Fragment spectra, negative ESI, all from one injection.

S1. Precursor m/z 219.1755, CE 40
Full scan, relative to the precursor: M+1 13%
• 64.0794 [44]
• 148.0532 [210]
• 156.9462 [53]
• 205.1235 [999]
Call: Tentative composition C15H23O-. This scan alone may not settle the call. Some main peaks are unassigned, so the spectrum may be mixed. RT 938 s.

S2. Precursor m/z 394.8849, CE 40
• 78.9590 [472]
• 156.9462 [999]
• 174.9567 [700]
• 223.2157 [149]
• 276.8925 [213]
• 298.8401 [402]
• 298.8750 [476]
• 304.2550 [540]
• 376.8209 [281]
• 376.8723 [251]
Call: Likely inorganic or metal-containing ion. The spectrum may be mixed. RT 938 s.

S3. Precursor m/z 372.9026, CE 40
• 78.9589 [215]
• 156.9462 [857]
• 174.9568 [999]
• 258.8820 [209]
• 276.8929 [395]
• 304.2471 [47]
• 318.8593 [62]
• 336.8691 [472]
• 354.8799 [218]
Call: Likely inorganic or metal-containing ion. RT 939 s.

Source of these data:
Instrument: Thermo Q Exactive HF-X Orbitrap
Study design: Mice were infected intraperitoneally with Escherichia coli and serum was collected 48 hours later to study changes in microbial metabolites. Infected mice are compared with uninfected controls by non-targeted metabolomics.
Run details: run type: pooled QC; method: negative ion data-dependent MS/MS; material: Blood (serum); chromatography: HILIC; SeQuant ZIC- pHILIC (150 x 2.1mm,5um)
Project: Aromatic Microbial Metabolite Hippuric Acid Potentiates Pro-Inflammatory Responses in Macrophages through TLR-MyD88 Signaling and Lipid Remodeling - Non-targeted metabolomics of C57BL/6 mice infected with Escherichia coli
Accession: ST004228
